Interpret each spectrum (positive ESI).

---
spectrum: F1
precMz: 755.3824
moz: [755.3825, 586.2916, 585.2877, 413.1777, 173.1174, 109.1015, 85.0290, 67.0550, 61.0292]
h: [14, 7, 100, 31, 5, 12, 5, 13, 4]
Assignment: Low-mass fragments fit 109.1015 C8H13+, 85.0290 C4H5O2+. Collision energy 27.5.

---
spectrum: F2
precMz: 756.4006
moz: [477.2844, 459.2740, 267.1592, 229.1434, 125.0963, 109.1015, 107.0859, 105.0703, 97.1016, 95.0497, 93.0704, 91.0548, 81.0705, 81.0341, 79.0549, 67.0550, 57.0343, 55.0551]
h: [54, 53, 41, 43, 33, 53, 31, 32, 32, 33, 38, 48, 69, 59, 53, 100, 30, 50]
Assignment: Low-mass fragments fit 125.0963 C8H13O+, 109.1015 C8H13+, 107.0859 C8H11+, 105.0703 C8H9+, 97.1016 C7H13+, 95.0497 C6H7O+, 93.0704 C7H9+, 91.0548 C7H7+. Collision energy 27.5.

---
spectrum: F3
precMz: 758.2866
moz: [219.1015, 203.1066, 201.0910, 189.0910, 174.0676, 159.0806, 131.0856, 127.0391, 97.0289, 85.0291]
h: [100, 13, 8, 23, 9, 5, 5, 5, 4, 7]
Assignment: Likely formula C34H44O18 ([M+NH4]+, ion C34H48NO18+). Class: Lignan glycosides. Estimated probability 0.81. Collision energy 27.5.
Peak assignments: 85.0291 = C4H5O2+; 97.0289 = C5H5O2+; 127.0391 = C6H7O3+; 131.0856 = C10H11+; 159.0806 = C11H11O+; 189.0910 = C12H13O2+; 201.0910 = C13H13O2+; 203.1066 = C13H15O2+; 219.1015 = C13H15O3+

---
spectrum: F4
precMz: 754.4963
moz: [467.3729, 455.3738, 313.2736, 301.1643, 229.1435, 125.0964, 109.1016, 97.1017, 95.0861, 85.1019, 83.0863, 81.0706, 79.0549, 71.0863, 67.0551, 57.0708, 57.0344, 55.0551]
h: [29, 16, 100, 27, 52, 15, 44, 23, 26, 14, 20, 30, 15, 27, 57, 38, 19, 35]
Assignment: Likely formula C37H68O14 ([M+NH4]+, ion C37H72NO14+). Estimated probability 0.77. Collision energy 27.5.
Peak assignments: 55.0551 = C4H7+; 57.0344 = C3H5O+; 57.0708 = C4H9+; 67.0551 = C5H7+; 71.0863 = C5H11+; 79.0549 = C6H7+; 81.0706 = C6H9+; 83.0863 = C6H11+; 85.1019 = C6H13+; 95.0861 = C7H11+; 97.1017 = C7H13+; 109.1016 = C8H13+; 125.0964 = C8H13O+; 229.1435 = C12H21O4+; 301.1643 = C15H25O6+; 313.2736 = C19H37O3+; 455.3738 = C27H51O5+; 467.3729 = C28H51O5+

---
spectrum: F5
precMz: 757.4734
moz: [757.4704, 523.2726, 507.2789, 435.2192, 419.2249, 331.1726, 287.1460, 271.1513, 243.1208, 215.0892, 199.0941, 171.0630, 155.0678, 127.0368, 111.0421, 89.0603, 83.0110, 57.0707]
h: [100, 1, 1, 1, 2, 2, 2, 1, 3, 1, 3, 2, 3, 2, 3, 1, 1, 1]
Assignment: [M+Na]+ of C38H70O13; a weak lead is CC(C)(C)CC(C)(C)c1ccc(OCCOCCOCCOCCOCCOCCOCCOCCOCCOCCOCCOCCO)cc1 or something close to it. Estimated probability 0.51. Collision energy 27.5.
Peak assignments: 57.0707 = C4H9+; 83.0110 = C2H4NaO2+; 89.0603 = C4H9O2+; 111.0421 = C4H8NaO2+; 127.0368 = C4H8NaO3+; 155.0678 = C6H12NaO3+; 171.0630 = C6H12NaO4+; 199.0941 = C8H16NaO4+; 215.0892 = C8H16NaO5+; 243.1208 = C10H20NaO5+; 271.1513 = C12H24NaO5+; 287.1460 = C12H24NaO6+; 331.1726 = C14H28NaO7+; 419.2249 = C18H36NaO9+; 435.2192 = C18H36NaO10+; 523.2726 = C22H44NaO12+; 757.4704 = precursor
Candidates for C38H70O13 [M+Na]+, with the chance of each: CC(C)(C)CC(C)(C)c1ccc(OCCOCCOCCOCCOCCOCCOCCOCCOCCOCCOCCOCCO)cc1 32%; CCCCCCCCc1ccc(OCCOCCOCCOCCOCCOCCOCCOCCOCCOCCOCCOCCO)cc1 18%; CC(C)(C)CC(C)(C)C(O)(COCCOCCOCCOCCOCCOCCOCCOCCOCCOCCOCCO)c1ccccc1 4%; none of these 46%

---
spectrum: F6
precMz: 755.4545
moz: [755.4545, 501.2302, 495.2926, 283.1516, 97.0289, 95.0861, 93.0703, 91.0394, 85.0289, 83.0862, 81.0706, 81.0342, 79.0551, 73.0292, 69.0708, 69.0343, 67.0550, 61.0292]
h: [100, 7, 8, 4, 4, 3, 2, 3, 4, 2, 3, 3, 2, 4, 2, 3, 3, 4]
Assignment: Low-mass fragments fit 97.0289 C5H5O2+, 95.0861 C7H11+, 93.0703 C7H9+, 91.0394 C3H7O3+, 85.0289 C4H5O2+. Collision energy 27.5.

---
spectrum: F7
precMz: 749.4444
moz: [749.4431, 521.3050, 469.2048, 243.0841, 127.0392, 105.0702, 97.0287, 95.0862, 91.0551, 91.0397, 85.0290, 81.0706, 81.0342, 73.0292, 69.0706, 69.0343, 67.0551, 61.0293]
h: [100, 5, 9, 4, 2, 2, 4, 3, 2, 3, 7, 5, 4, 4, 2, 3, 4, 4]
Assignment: Likely formula C39H66O12 ([M+Na]+, ion C39H66NaO12+). Estimated probability 0.79. Collision energy 27.5.
Peak assignments: 61.0293 = C2H5O2+; 67.0551 = C5H7+; 69.0343 = C4H5O+; 69.0706 = C5H9+; 73.0292 = C3H5O2+; 81.0342 = C5H5O+; 81.0706 = C6H9+; 85.0290 = C4H5O2+; 91.0397 = C3H7O3+; 91.0551 = C7H7+; 95.0862 = C7H11+; 97.0287 = C5H5O2+; 105.0702 = C8H9+; 127.0392 = C6H7O3+; 243.0841 = C9H16NaO6+; 469.2048 = C21H34NaO10+; 749.4431 = precursor

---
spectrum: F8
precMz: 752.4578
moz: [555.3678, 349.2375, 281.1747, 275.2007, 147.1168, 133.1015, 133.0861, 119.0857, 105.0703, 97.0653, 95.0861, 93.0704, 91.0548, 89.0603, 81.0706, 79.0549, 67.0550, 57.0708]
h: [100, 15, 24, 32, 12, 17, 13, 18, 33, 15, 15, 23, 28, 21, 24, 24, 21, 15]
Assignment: Best ion formula, uncertain: C40H66NO12+. Estimated probability 0.58. Collision energy 27.5.
Peak assignments: 57.0708 = C4H9+; 67.0550 = C5H7+; 79.0549 = C6H7+; 81.0706 = C6H9+; 89.0603 = C4H9O2+; 91.0548 = C7H7+; 93.0704 = C7H9+; 95.0861 = C7H11+; 97.0653 = C6H9O+; 105.0703 = C8H9+; 119.0857 = C9H11+; 133.0861 = C6H13O3+; 133.1015 = C10H13+; 147.1168 = C11H15+; 275.2007 = C18H27O2+; 281.1747 = C16H25O4+; 349.2375 = C21H33O4+; 555.3678 = C34H51O6+

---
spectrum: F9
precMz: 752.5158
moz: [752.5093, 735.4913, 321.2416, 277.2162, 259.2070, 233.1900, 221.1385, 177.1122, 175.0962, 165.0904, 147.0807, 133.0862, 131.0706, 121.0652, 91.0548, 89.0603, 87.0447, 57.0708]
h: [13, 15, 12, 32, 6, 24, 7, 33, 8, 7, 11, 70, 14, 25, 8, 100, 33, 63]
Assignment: Likely CC(C)(C)CC(C)(C)c1ccc(OCCOCCOCCOCCOCCOCCOCCOCCOCCOCCOCCOCCO)cc1 (C38H70O13, [M+NH4]+). Class: Benzene and substituted derivatives. Estimated probability 0.73. Collision energy 27.5.
Peak assignments: 57.0708 = C4H9+ (*C(C)(C)C); 87.0447 = C4H7O2+; 89.0603 = C4H9O2+ (*CCOCCO); 91.0548 = C7H7+; 121.0652 = C8H9O+; 131.0706 = C6H11O3+; 133.0862 = C6H13O3+ (*CCOCCOCCO); 147.0807 = C10H11O+; 165.0904 = C10H13O2+; 175.0962 = C8H15O4+; 177.1122 = C8H17O4+ (*CCOCCOCCOCCO); 221.1385 = C10H21O5+ (*CCOCCOCCOCCOCCO); 233.1900 = C16H25O+ (*CCOc1ccc(C(C)(C)CC(C)(C)C)cc1); 277.2162 = C18H29O2+ (*CCOCCOc1ccc(C(C)(C)CC(C)(C)C)cc1); 321.2416 = C20H33O3+ (*CCOCCOCCOc1ccc(C(C)(C)CC(C)(C)C)cc1); 735.4913 = C38H71O13+ (loss of NH3); 752.5093 = precursor
Candidates for C38H70O13 [M+NH4]+, with the chance of each: CC(C)(C)CC(C)(C)c1ccc(OCCOCCOCCOCCOCCOCCOCCOCCOCCOCCOCCOCCO)cc1 73%; CCCCCCCCc1ccc(OCCOCCOCCOCCOCCOCCOCCOCCOCCOCCOCCOCCO)cc1 4%; none of these 23%

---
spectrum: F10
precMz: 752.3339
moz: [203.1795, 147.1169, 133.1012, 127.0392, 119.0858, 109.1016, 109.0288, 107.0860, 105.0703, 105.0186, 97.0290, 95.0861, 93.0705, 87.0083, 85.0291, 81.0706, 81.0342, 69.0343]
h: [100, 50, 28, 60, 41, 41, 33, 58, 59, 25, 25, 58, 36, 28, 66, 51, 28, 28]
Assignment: Likely formula C33H50O18 ([M+NH4]+, ion C33H54NO18+). Class: Prenol lipids. Estimated probability 0.86. Collision energy 27.5.
Peak assignments: 69.0343 = C4H5O+; 81.0342 = C5H5O+; 81.0706 = C6H9+; 85.0291 = C4H5O2+; 87.0083 = C3H3O3+; 93.0705 = C7H9+; 95.0861 = C7H11+; 97.0290 = C5H5O2+; 105.0186 = C3H5O4+; 105.0703 = C8H9+; 107.0860 = C8H11+; 109.0288 = C6H5O2+; 109.1016 = C8H13+; 119.0858 = C9H11+; 127.0392 = C6H7O3+; 133.1012 = C10H13+; 147.1169 = C11H15+; 203.1795 = C15H23+

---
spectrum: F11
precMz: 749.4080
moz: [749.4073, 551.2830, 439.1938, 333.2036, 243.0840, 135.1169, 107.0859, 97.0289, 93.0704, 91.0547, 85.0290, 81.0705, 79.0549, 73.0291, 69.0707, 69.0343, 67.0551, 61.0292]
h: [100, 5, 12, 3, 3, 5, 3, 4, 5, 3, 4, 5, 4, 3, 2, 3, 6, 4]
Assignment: Best ion formula, uncertain: C38H62NaO13+. Estimated probability 0.63. Collision energy 27.5.
Peak assignments: 61.0292 = C2H5O2+; 67.0551 = C5H7+; 69.0343 = C4H5O+; 69.0707 = C5H9+; 73.0291 = C3H5O2+; 79.0549 = C6H7+; 81.0705 = C6H9+; 85.0290 = C4H5O2+; 91.0547 = C7H7+; 93.0704 = C7H9+; 97.0289 = C5H5O2+; 107.0859 = C8H11+; 135.1169 = C10H15+; 243.0840 = C9H16NaO6+; 333.2036 = C18H30NaO4+; 439.1938 = C20H32NaO9+; 551.2830 = C27H44NaO10+; 749.4073 = precursor

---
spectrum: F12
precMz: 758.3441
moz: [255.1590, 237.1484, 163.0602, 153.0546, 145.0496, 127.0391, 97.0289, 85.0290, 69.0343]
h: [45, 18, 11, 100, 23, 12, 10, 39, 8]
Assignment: Best ion formula, uncertain: C32H56NO19+. Estimated probability 0.62. Collision energy 27.5.
Peak assignments: 69.0343 = C4H5O+; 85.0290 = C4H5O2+; 97.0289 = C5H5O2+; 127.0391 = C6H7O3+; 145.0496 = C6H9O4+; 153.0546 = C8H9O3+; 163.0602 = C6H11O5+; 237.1484 = C14H21O3+; 255.1590 = C14H23O4+

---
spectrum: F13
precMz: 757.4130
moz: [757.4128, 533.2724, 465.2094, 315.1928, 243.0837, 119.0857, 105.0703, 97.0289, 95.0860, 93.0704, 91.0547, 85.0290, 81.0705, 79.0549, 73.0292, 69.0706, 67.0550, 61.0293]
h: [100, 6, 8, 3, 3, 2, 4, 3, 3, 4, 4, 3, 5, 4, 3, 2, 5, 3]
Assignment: Low-mass fragments fit 119.0857 C9H11+, 105.0703 C8H9+, 97.0289 C5H5O2+, 95.0860 C7H11+, 93.0704 C7H9+, 91.0547 C7H7+. Collision energy 27.5.

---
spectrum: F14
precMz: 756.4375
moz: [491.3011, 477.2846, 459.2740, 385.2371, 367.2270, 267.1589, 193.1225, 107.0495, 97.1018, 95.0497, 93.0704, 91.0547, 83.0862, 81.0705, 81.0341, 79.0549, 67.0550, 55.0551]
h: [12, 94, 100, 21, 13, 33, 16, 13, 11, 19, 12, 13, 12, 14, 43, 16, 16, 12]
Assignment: Low-mass fragments fit 107.0495 C7H7O+, 97.1018 C7H13+, 95.0497 C6H7O+, 93.0704 C7H9+, 91.0547 C7H7+. Collision energy 27.5.

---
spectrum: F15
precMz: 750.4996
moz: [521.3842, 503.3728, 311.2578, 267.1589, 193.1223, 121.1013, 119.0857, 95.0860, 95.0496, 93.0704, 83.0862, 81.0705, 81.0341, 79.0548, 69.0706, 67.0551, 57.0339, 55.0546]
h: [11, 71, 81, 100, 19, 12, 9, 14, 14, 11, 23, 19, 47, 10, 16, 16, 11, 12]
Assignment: Low-mass fragments fit 121.1013 C9H13+, 119.0857 C9H11+, 95.0860 C7H11+, 95.0496 C6H7O+, 93.0704 C7H9+, 57.0339 C3H5O+, 55.0546 C4H7+. Collision energy 27.5.

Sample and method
Organism listed for the study: Ardisia japonica
MS platform: Q Exactive
Title: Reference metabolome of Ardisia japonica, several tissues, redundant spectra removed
